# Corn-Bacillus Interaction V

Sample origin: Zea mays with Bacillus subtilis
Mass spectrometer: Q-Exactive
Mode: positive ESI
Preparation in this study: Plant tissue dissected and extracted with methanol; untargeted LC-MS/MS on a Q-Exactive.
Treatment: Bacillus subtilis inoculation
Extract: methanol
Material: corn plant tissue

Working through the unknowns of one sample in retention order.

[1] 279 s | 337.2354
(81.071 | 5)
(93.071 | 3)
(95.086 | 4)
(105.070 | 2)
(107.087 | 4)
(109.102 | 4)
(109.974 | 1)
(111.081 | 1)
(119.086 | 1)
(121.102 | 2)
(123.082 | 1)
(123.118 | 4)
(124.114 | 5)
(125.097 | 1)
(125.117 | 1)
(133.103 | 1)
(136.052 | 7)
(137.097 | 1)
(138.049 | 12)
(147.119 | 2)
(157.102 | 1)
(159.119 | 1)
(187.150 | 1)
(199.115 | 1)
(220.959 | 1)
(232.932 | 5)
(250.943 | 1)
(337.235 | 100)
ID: Tentative composition C18H34NaO4+.

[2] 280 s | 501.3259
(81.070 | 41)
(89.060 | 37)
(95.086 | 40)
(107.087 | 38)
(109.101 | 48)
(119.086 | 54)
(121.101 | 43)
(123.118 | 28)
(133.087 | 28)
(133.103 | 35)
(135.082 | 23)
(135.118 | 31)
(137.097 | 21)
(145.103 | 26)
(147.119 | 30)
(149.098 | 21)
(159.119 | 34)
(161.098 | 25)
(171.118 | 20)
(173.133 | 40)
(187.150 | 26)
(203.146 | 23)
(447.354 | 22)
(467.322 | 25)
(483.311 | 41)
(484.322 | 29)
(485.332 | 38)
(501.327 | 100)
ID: Low-mass fragments fit 173.133 C13H17+, 121.101 C9H13+, 119.086 C9H11+, 109.101 C8H13+, 95.086 C7H11+, 89.060 C4H9O2+, 81.070 C6H9+. Commonly read as 89.060 (polyethylene glycol unit), though other structures fit.

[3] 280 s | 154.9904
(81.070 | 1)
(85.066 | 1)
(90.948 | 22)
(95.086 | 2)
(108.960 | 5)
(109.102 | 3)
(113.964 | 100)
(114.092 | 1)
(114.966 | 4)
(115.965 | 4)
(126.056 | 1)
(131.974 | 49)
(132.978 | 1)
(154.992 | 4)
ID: Likely inorganic or metal-containing ion.

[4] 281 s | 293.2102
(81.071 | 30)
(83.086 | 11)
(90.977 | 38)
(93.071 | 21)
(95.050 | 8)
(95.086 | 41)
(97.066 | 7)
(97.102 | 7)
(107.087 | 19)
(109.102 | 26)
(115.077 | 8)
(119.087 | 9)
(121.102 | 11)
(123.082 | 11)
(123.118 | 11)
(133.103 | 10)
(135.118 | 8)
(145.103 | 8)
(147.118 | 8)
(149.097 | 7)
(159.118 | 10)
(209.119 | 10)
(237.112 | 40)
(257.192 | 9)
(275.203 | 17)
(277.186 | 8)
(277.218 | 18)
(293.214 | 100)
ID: Low-mass fragments fit 159.118 C12H15+, 149.097 C10H13O+, 121.102 C9H13+, 97.102 C7H13+, 97.066 C6H9O+, 95.086 C7H11+, 95.050 C6H7O+, 93.071 C7H9+, 83.086 C6H11+.

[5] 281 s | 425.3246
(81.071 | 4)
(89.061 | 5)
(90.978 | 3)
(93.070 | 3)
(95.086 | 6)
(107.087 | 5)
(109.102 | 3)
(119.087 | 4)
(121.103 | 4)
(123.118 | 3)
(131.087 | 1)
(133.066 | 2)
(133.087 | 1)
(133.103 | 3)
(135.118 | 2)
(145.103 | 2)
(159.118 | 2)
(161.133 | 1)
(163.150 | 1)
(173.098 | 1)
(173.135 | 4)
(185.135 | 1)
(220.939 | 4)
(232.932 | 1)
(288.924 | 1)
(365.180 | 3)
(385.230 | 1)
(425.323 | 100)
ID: Likely formula C23H46O5 ([M+Na]+, ion C23H46NaO5+).

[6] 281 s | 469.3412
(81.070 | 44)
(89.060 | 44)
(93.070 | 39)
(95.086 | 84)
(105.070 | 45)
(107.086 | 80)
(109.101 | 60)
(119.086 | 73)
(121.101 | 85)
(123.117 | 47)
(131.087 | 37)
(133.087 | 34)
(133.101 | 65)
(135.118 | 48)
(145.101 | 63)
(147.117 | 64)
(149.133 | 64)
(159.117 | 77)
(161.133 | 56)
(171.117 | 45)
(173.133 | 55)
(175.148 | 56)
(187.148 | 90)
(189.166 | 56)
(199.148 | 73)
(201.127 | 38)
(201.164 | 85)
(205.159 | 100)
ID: Low-mass fragments fit 173.133 C13H17+, 171.117 C13H15+, 161.133 C12H17+, 159.117 C12H15+, 149.133 C11H17+, 147.117 C11H15+, 145.101 C11H13+, 133.101 C10H13+, 123.117 C9H15+, 121.101 C9H13+, 119.086 C9H11+, 109.101 C8H13+, 107.086 C8H11+, 105.070 C8H9+, 95.086 C7H11+, 93.070 C7H9+, 89.060 C4H9O2+, 81.070 C6H9+. Commonly read as 89.060 (polyethylene glycol unit), though other structures fit.

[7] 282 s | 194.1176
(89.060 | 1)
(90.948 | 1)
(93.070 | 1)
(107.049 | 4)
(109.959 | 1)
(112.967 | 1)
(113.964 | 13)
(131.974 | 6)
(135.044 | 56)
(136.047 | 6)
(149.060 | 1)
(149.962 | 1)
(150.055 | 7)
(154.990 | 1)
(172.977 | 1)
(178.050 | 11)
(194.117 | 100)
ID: Likely formula C11H15NO2 ([M+H]+, ion C11H16NO2+).
Peak assignments: 107.049 = C7H7O+; 135.044 = C8H7O2+; 150.055 = C8H8NO2+; 194.117 = C11H16NO2+ precursor

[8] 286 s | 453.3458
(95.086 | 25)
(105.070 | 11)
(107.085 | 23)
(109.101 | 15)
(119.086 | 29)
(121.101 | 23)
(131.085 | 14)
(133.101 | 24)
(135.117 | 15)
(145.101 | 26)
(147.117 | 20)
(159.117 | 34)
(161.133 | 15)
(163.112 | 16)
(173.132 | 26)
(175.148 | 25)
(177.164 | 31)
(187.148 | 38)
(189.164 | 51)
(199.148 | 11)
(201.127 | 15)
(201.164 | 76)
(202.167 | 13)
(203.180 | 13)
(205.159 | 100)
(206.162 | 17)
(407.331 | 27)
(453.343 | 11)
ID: Low-mass fragments fit 173.132 C13H17+, 161.133 C12H17+, 159.117 C12H15+, 147.117 C11H15+, 145.101 C11H13+, 135.117 C10H15+, 133.101 C10H13+, 131.085 C10H11+, 121.101 C9H13+, 119.086 C9H11+, 109.101 C8H13+, 107.085 C8H11+, 105.070 C8H9+, 95.086 C7H11+. Ranked ion formulas (unconfirmed): C29H45N2O2+ (score 0.11, explains 96%).

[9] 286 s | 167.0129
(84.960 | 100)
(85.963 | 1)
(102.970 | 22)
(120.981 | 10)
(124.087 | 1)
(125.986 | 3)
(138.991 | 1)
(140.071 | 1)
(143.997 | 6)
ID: Likely calcium adduct ion: CaC5H7N2O2+.

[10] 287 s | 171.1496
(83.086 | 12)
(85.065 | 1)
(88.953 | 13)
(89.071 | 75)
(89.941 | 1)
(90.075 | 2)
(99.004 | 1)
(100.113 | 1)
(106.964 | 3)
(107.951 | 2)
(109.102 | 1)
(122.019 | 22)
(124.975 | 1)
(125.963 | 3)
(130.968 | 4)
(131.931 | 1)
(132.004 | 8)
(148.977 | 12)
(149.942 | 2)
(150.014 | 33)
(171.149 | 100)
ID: Tentative composition C9H19N2O+. This scan alone may not settle the call.

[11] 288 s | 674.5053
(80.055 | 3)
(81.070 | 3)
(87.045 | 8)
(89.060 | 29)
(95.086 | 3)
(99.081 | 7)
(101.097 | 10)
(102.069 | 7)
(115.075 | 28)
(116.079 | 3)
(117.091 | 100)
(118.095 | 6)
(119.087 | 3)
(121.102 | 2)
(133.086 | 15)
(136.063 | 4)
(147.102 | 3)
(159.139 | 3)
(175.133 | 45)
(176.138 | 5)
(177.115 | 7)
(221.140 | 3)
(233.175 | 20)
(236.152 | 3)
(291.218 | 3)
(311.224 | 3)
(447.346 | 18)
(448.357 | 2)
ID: Tentatively PPG (11), CC(O)COC(C)COC(C)COC(C)COC(C)COC(C)COC(C)COC(C)COC(C)COC(C)COC(C)CO (C33H68O12, [M+NH4]+). Likely class: Organooxygen compounds.
Peak assignments: 87.045 = C4H7O2+; 89.060 = C4H9O2+; 99.081 = C6H11O+; 101.097 = C6H13O+; 115.075 = C6H11O2+; 117.091 = C6H13O2+; 133.086 = C6H13O3+; 175.133 = C9H19O3+; 233.175 = C12H25O4+
Structure candidates for C33H68O12 [M+NH4]+, most likely first: PPG (11), CC(O)COC(C)COC(C)COC(C)COC(C)COC(C)COC(C)COC(C)COC(C)COC(C)COC(C)CO (53%); other (47%)

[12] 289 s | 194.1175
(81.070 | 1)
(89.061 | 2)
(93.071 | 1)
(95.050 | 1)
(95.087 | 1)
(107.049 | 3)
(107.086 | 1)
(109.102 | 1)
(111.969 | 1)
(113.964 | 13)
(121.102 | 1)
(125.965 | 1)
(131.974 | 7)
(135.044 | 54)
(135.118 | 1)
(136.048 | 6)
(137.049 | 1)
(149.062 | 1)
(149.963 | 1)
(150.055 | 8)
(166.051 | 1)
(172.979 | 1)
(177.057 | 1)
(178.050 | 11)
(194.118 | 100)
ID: Likely formula C11H15NO2 ([M+H]+, ion C11H16NO2+).
Peak assignments: 107.049 = C7H7O+; 135.044 = C8H7O2+; 150.055 = C8H8NO2+; 194.118 = C11H16NO2+ precursor

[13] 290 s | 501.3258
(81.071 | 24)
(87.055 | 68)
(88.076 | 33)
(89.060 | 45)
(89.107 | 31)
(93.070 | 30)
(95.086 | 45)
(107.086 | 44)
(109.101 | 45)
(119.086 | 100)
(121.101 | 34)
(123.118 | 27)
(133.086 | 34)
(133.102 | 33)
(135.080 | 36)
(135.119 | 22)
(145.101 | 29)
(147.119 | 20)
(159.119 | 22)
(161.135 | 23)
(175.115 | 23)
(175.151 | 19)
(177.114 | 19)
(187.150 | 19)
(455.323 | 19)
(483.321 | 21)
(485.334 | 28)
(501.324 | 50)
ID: Low-mass fragments fit 145.101 C11H13+, 133.102 C10H13+, 133.086 C6H13O3+, 121.101 C9H13+, 119.086 C9H11+, 109.101 C8H13+, 107.086 C8H11+, 95.086 C7H11+, 93.070 C7H9+, 89.107 C4H13N2+, 89.060 C4H9O2+, 88.076 C4H10NO+, 87.055 C3H7N2O+, 81.071 C6H9+. Commonly read as 133.086 (polyethylene glycol unit), 89.060 (polyethylene glycol unit), though other structures fit.

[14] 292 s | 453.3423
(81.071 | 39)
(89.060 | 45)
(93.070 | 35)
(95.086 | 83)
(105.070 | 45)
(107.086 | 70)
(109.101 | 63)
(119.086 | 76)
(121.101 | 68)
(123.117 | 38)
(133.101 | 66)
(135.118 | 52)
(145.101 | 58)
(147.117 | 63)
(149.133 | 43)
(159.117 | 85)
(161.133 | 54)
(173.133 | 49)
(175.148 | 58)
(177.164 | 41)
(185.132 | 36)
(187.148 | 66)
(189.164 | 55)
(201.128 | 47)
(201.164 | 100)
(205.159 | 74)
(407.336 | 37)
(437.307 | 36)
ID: Losses from the precursor: CH2O2 to 407.336. Ranked ion formulas (unconfirmed): C23H49O8+ (score 0.76, explains 95%). If right, neutral C23H48O8, [M+H]+. Assuming C23H49O8+: main product ions: 407.336 C22H47O6+, 205.159 C14H21O+, 201.164 C15H21+, 201.128 C14H17O+, 189.164 C14H21+, 187.148 C14H19+, 185.132 C14H17+, 177.164 C13H21+, 175.148 C13H19+, 173.133 C13H17+, 161.133 C12H17+, 159.117 C12H15+, 149.133 C11H17+, 147.117 C11H15+, 145.101 C11H13+, 133.101 C10H13+, 123.117 C9H15+, 121.101 C9H13+, 119.086 C9H11+, 109.101 C8H13+, 107.086 C8H11+, 105.070 C8H9+, 95.086 C7H11+, 93.070 C7H9+, 89.060 C4H9O2+, 81.071 C6H9+.

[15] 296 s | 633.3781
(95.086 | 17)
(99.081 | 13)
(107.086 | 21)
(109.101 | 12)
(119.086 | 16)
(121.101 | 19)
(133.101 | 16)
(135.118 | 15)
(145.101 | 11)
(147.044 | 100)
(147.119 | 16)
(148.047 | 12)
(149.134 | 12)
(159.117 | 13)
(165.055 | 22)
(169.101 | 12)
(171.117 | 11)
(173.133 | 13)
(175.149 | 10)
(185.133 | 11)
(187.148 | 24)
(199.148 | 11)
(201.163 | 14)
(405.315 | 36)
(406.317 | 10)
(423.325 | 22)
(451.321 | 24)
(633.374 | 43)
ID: Likely formula C39H52O7 ([M+H]+, ion C39H53O7+). This scan alone may not settle the call.
Peak assignments: 95.086 = C7H11+; 99.081 = C6H11O+; 107.086 = C8H11+; 109.101 = C8H13+; 119.086 = C9H11+; 121.101 = C9H13+; 133.101 = C10H13+; 145.101 = C11H13+; 147.044 = C9H7O2+; 159.117 = C12H15+; 165.055 = C9H9O3+; 169.101 = C13H13+; 171.117 = C13H15+; 173.133 = C13H17+; 175.149 = C13H19+; 185.133 = C14H17+; 187.148 = C14H19+; 199.148 = C15H19+; 201.163 = C15H21+; 405.315 = C29H41O+; 423.325 = C29H43O2+; 451.321 = C30H43O3+; 633.374 = C39H53O7+ precursor

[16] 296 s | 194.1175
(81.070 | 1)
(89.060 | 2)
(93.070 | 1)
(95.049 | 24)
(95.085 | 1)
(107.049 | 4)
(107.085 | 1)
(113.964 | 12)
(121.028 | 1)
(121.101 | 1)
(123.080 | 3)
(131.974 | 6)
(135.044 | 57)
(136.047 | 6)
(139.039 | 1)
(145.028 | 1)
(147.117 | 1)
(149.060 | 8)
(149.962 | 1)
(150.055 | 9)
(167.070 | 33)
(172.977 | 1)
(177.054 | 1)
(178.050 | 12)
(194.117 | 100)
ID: Likely formula C11H15NO2 ([M+H]+, ion C11H16NO2+).
Peak assignments: 95.049 = C6H7O+; 107.049 = C7H7O+; 123.080 = C8H11O+; 135.044 = C8H7O2+; 149.060 = C9H9O2+; 150.055 = C8H8NO2+; 194.117 = C11H16NO2+ precursor

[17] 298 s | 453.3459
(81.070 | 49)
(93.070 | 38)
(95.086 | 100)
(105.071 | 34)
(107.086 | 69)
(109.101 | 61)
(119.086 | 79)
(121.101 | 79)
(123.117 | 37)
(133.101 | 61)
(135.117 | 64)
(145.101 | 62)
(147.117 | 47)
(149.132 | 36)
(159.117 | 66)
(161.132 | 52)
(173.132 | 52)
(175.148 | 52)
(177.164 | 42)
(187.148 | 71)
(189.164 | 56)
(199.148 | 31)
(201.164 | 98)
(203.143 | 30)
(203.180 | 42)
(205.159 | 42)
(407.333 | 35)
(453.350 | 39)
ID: Low-mass fragments fit 173.132 C13H17+, 161.132 C12H17+, 159.117 C12H15+, 149.132 C11H17+, 147.117 C11H15+, 145.101 C11H13+, 135.117 C10H15+, 133.101 C10H13+, 123.117 C9H15+, 121.101 C9H13+, 119.086 C9H11+, 109.101 C8H13+, 107.086 C8H11+, 95.086 C7H11+, 93.070 C7H9+, 81.070 C6H9+.

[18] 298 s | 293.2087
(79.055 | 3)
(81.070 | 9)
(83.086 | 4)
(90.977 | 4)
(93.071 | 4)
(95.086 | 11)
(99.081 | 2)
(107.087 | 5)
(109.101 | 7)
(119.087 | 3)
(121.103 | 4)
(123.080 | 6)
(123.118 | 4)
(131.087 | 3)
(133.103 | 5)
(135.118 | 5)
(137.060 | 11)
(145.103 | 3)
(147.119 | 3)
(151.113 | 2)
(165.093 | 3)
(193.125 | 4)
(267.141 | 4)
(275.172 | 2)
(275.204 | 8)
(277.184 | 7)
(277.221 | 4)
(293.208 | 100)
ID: Low-mass fragments fit 109.101 C8H13+, 99.081 C6H11O+, 95.086 C7H11+, 81.070 C6H9+, 79.055 C6H7+.

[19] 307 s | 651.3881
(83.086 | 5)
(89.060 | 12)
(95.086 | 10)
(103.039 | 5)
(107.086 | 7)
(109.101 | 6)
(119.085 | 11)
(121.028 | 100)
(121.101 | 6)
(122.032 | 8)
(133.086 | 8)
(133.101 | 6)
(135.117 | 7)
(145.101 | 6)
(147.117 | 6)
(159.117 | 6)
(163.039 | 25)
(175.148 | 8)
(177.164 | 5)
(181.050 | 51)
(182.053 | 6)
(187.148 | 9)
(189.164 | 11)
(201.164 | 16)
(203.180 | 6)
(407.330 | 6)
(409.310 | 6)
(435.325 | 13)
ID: Likely formula C39H54O8 ([M+H]+, ion C39H55O8+). This scan alone may not settle the call.
Peak assignments: 83.086 = C6H11+; 95.086 = C7H11+; 103.039 = C4H7O3+; 107.086 = C8H11+; 109.101 = C8H13+; 119.085 = C9H11+; 121.028 = C7H5O2+; 121.101 = C9H13+; 133.101 = C10H13+; 135.117 = C10H15+; 145.101 = C11H13+; 147.117 = C11H15+; 159.117 = C12H15+; 163.039 = C9H7O3+; 175.148 = C13H19+; 177.164 = C13H21+; 181.050 = C9H9O4+; 187.148 = C14H19+; 189.164 = C14H21+; 201.164 = C15H21+; 203.180 = C15H23+; 407.330 = C29H43O+; 409.310 = C28H41O2+; 435.325 = C30H43O2+
